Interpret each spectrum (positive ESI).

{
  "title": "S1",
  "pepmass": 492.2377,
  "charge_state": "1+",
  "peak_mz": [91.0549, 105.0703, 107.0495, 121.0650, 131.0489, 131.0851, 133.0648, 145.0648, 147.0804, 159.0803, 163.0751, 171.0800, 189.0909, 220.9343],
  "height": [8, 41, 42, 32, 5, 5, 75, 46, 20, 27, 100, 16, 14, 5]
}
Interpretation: C29H34NO6+; most likely C29H30O6 as [M+NH4]+. No structure assigned. Likely class: Benzene and substituted derivatives. Eluted at 17.8 min.
Peak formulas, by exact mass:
  91.0549 C7H7+
  105.0703 C8H9+
  107.0495 C7H7O+
  121.0650 C8H9O+
  131.0489 C9H7O+
  131.0851 C10H11+
  133.0648 C9H9O+
  145.0648 C10H9O+
  147.0804 C10H11O+
  159.0803 C11H11O+
  163.0751 C10H11O2+
  189.0909 C12H13O2+
Chance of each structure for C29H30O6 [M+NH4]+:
  c1ccc(OCC2CO2)c(Cc2cccc(Cc3ccccc3OCC3CO3)c2OCC2CO2)c1, p=0.09
  CC(c1ccc(OCC2CO2)cc1)(c1ccc(OCC2CO2)cc1)c1ccc(OCC2CO2)cc1, p=0.06
  c1cc(OCC2CO2)ccc1Cc1ccc(Cc2ccc(OCC3CO3)cc2)c(OCC2CO2)c1, p=0.04
  other, p=0.81

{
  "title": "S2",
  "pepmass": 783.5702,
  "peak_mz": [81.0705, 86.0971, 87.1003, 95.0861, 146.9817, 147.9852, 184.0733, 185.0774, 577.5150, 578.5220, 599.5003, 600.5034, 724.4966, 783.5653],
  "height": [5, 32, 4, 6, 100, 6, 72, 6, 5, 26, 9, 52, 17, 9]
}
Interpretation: Lipid PC 34:1 (C42H82NO8P, [M+Na]+); chains and positions are not fixed. The selected precursor is its M+1 isotope peak. Eluted at 18.1 min.

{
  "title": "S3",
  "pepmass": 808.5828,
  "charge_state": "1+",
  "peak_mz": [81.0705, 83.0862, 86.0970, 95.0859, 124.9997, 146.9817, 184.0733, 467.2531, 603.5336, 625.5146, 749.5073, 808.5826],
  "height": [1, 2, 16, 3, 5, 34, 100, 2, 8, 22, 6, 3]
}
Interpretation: A weak lead: PC 38:5, C46H82NO8P, [M+H]+. Another ion of the same compound would help confirm this. Eluted at 17.9 min.
Peak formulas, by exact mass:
  86.0970 C5H12N+
  124.9997 C2H6O4P+
  184.0733 C5H15NO4P+
  808.5826 C46H83NO8P+ (precursor)

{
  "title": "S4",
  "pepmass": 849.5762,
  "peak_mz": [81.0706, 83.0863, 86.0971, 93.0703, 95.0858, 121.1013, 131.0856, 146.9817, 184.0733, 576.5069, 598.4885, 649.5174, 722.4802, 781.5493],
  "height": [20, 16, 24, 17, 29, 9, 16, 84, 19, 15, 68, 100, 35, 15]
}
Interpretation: Fragments with one fitting formula: 131.0856 C10H11+, 121.1013 C9H13+, 95.0858 C7H11+, 93.0703 C7H9+, 86.0971 C5H12N+, 83.0863 C6H11+, 81.0706 C6H9+. Eluted at 18.1 min.

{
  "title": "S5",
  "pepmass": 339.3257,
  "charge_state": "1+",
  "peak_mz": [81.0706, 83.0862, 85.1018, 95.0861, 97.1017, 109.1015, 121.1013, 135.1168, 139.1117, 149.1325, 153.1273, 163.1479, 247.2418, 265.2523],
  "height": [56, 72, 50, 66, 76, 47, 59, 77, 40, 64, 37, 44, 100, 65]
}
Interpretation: The ion is C22H43O2+. Likely class: Fatty Acyls. Eluted at 17.9 min.
Peak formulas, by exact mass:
  81.0706 C6H9+
  83.0862 C6H11+
  85.1018 C6H13+
  95.0861 C7H11+
  97.1017 C7H13+
  109.1015 C8H13+
  121.1013 C9H13+
  135.1168 C10H15+
  139.1117 C9H15O+
  149.1325 C11H17+
  153.1273 C10H17O+
  163.1479 C12H19+

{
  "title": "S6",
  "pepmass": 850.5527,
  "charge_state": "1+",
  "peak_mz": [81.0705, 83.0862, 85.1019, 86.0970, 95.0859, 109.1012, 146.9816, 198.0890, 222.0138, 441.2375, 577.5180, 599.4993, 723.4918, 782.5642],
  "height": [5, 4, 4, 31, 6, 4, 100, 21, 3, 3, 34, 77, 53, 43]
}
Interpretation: Fragments with one fitting formula: 95.0859 C7H11+, 86.0970 C5H12N+, 81.0705 C6H9+. Eluted at 17.9 min.

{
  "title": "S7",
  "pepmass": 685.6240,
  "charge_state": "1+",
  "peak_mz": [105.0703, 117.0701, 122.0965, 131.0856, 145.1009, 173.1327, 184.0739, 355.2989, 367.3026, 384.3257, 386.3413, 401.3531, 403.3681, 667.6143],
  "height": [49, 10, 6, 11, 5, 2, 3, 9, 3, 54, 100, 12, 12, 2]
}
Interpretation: Tentative composition C44H81N2O3+. Eluted at 18.1 min.

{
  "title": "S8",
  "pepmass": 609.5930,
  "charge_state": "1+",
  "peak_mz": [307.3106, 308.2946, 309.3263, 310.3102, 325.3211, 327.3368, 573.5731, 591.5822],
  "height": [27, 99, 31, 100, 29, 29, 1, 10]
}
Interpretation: The ion is C38H77N2O3+. Eluted at 18.0 min.

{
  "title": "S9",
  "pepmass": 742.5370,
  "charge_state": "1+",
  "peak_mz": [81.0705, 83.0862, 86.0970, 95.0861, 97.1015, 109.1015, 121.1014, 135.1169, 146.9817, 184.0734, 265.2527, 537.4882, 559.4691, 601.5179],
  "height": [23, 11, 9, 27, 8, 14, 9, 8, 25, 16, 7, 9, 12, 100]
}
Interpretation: The ion is C41H77NO8P+. Eluted at 18.0 min.

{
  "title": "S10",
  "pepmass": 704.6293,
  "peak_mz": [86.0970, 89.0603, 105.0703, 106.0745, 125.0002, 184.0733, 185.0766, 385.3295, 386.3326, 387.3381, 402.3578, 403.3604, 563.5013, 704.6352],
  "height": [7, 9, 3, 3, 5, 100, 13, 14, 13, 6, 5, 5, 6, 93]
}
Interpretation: Fragments with one fitting formula: 89.0603 C4H9O2+, 86.0970 C5H12N+. Eluted at 18.0 min.

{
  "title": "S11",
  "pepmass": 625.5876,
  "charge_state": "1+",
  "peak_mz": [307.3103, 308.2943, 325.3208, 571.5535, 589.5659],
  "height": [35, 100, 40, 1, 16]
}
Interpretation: Tentative composition C38H77N2O4+. Another ion of the same compound would help confirm this. Eluted at 17.9 min.

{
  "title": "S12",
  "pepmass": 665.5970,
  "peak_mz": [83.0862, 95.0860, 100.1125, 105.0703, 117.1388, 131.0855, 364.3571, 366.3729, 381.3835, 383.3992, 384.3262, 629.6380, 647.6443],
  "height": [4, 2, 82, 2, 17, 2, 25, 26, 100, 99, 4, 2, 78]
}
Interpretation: Fragments with one fitting formula: 117.1388 C6H17N2+, 100.1125 C6H14N+. Eluted at 17.8 min.

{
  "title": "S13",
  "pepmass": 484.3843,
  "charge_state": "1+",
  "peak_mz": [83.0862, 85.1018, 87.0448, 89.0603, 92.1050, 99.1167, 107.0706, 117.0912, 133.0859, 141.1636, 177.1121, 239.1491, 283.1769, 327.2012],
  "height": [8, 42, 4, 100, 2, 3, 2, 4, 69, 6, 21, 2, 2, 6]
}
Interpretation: [M+NH4]+ of C24H50O8; a weak lead is CCCCCCCCCCOCCOCCOCCOCCOCCOCCOCCO or something close to it. Likely class: Organooxygen compounds. Eluted at 18.1 min.
Peak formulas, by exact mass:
  83.0862 C6H11+
  85.1018 C6H13+
  89.0603 C4H9O2+
  117.0912 C6H13O2+
  133.0859 C6H13O3+
  141.1636 C10H21+
  177.1121 C8H17O4+
Chance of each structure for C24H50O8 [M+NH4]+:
  CCCCCCCCCCOCCOCCOCCOCCOCCOCCOCCO, p=0.54
  other, p=0.46

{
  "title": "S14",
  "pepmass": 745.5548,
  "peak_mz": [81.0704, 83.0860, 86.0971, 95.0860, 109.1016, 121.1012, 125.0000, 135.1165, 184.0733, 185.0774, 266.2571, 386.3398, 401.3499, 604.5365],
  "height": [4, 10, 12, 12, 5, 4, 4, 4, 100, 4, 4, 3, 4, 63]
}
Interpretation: Losses from the precursor: C2H8NO4P to 604.5365. Fragments with one fitting formula: 109.1016 C8H13+, 95.0860 C7H11+, 86.0971 C5H12N+, 83.0860 C6H11+. Eluted at 18.0 min.

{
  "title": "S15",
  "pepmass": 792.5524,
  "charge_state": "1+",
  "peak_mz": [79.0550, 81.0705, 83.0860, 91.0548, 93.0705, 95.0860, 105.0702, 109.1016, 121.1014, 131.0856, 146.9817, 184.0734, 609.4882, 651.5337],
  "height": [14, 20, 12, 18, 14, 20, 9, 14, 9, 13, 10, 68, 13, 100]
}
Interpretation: The ion is C45H79NO8P+. Likely class: Glycerophospholipids. Eluted at 17.9 min.
Peak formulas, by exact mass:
  79.0550 C6H7+
  81.0705 C6H9+
  83.0860 C6H11+
  91.0548 C7H7+
  93.0705 C7H9+
  95.0860 C7H11+
  105.0702 C8H9+
  109.1016 C8H13+
  121.1014 C9H13+
  131.0856 C10H11+
  184.0734 C5H15NO4P+

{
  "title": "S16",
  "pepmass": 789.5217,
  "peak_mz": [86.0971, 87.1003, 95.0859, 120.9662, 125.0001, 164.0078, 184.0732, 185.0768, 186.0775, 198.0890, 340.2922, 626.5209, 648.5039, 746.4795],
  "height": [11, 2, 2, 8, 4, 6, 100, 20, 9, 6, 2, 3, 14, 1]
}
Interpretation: Losses from the precursor: C2H8NO4P to 648.5039. Fragments with one fitting formula: 86.0971 C5H12N+. Eluted at 17.8 min.

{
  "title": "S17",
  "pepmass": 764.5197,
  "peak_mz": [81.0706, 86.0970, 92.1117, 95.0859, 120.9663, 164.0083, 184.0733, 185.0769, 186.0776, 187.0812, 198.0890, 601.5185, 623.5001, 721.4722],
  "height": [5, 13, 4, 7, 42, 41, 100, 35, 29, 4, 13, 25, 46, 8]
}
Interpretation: Tentative composition C41H76NNaO8P+. Likely class: Glycerophospholipids. Eluted at 18.1 min.
Peak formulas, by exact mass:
  81.0706 C6H9+
  86.0970 C5H12N+
  95.0859 C7H11+
  164.0083 C2H8NNaO4P+
  601.5185 C37H70NaO4+

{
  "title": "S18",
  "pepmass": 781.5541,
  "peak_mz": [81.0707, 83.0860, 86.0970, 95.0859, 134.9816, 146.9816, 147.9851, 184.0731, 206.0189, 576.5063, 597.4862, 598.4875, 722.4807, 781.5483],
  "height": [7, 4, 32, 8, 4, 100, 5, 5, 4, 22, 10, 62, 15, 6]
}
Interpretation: Lipid PC 34:2 (C42H80NO8P, [M+Na]+); chains and positions are not fixed. The selected precursor is its M+1 isotope peak. Eluted at 17.9 min.

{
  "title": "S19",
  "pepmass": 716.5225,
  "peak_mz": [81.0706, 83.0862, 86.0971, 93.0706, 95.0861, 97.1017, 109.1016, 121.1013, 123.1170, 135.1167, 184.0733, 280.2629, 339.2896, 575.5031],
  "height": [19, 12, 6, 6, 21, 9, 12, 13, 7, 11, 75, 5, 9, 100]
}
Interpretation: The ion is C39H75NO8P+. Likely class: Glycerophospholipids. Eluted at 18.0 min.
Peak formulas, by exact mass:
  81.0706 C6H9+
  83.0862 C6H11+
  86.0971 C5H12N+
  93.0706 C7H9+
  95.0861 C7H11+
  97.1017 C7H13+
  109.1016 C8H13+
  121.1013 C9H13+
  123.1170 C9H15+
  135.1167 C10H15+
  184.0733 C5H15NO4P+
  339.2896 C21H39O3+

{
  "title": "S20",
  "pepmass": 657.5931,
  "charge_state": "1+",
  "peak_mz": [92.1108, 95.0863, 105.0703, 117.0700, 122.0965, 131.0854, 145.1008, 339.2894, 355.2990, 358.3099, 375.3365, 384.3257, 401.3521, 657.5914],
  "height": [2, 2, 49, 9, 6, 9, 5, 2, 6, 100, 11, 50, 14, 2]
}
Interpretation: Tentative composition C42H77N2O3+. Eluted at 17.8 min.

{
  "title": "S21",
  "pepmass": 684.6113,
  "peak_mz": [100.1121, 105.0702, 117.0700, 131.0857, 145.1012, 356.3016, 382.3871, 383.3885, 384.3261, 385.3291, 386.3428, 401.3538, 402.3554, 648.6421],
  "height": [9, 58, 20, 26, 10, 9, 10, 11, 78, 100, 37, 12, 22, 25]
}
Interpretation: Fragments with one fitting formula: 145.1012 C11H13+, 131.0857 C10H11+, 117.0700 C9H9+, 105.0702 C8H9+, 100.1121 C6H14N+. Eluted at 17.8 min.

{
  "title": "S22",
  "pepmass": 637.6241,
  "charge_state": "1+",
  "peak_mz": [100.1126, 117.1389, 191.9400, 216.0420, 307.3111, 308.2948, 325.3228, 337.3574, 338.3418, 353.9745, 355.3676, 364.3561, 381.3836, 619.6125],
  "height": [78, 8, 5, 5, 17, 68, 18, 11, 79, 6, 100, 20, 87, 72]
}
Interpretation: C40H81N2O3+; most likely C40H80N2O3 as [M+H]+. No structure assigned. Eluted at 18.0 min.

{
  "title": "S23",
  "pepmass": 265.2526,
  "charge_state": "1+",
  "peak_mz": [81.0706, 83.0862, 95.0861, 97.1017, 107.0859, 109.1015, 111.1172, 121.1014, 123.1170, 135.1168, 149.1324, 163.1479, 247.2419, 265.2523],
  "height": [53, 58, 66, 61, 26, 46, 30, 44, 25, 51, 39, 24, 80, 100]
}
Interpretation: The ion is C18H33O+. Likely class: Fatty Acyls. Possibly formed in the source. Eluted at 18.0 min.
Peak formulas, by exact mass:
  81.0706 C6H9+
  83.0862 C6H11+
  95.0861 C7H11+
  97.1017 C7H13+
  107.0859 C8H11+
  109.1015 C8H13+
  111.1172 C8H15+
  121.1014 C9H13+
  123.1170 C9H15+
  135.1168 C10H15+
  149.1324 C11H17+
  163.1479 C12H19+
  265.2523 C18H33O+ (precursor)

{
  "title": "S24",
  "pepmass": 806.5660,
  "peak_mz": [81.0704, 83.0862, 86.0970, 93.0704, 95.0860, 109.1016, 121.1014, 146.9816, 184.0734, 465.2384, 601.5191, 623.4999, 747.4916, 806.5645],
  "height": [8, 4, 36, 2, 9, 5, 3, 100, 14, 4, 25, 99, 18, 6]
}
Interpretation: C44H82NNaO8P+; most likely C44H82NO8P as [M+Na]+. No structure assigned. Likely class: Glycerophospholipids. Eluted at 17.8 min.
Peak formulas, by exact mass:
  81.0704 C6H9+
  86.0970 C5H12N+
  95.0860 C7H11+
  109.1016 C8H13+
  146.9816 C2H5NaO4P+
  601.5191 C37H70NaO4+
  806.5645 C44H82NNaO8P+ (precursor)

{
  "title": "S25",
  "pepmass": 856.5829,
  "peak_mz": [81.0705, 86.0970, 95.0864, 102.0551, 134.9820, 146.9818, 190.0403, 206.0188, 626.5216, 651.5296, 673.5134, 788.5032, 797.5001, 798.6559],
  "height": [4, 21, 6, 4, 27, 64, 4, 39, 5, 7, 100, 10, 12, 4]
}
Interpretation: Fragments with one fitting formula: 95.0864 C7H11+, 86.0970 C5H12N+. Eluted at 18.1 min.

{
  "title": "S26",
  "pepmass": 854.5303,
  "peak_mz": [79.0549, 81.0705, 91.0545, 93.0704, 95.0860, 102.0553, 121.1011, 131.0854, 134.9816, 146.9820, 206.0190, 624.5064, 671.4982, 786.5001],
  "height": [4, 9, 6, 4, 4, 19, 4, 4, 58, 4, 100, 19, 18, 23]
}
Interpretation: Fragments with one fitting formula: 102.0553 C4H8NO2+, 91.0545 C7H7+, 81.0705 C6H9+. Eluted at 18.0 min.

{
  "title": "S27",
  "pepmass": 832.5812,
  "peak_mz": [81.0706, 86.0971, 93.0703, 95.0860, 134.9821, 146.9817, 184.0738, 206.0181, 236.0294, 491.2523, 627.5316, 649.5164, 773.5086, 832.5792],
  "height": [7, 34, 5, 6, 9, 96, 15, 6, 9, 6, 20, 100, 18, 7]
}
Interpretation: The ion is C46H84NNaO8P+. Likely class: Glycerophospholipids. Eluted at 18.1 min.
Peak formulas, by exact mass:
  81.0706 C6H9+
  86.0971 C5H12N+
  93.0703 C7H9+
  95.0860 C7H11+
  134.9821 CH5NaO4P+
  146.9817 C2H5NaO4P+
  236.0294 C5H12NNaO6P+
  832.5792 C46H84NNaO8P+ (precursor)

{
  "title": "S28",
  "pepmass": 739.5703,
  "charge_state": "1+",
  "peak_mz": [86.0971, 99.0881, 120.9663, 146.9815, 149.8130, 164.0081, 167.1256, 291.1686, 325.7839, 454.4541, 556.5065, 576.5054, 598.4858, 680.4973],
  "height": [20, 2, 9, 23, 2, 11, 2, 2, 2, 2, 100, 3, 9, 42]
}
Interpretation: The ion is C40H81N2NaO6P+. Eluted at 17.9 min.

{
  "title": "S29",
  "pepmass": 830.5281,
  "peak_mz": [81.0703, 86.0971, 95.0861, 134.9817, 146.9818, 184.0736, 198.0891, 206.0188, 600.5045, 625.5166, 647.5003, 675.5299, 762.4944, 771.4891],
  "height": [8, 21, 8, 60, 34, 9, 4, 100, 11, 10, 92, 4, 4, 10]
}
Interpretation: Fragments with one fitting formula: 95.0861 C7H11+, 86.0971 C5H12N+, 81.0703 C6H9+. Eluted at 18.2 min.

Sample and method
Organism or sample type: Homo sapiens
Instrument: Exactive (Thermo Scientific)
Extract: chloroform/methanol
Material: hepatoma cells
Strain: HepG2
Treatment: untreated control
Dataset: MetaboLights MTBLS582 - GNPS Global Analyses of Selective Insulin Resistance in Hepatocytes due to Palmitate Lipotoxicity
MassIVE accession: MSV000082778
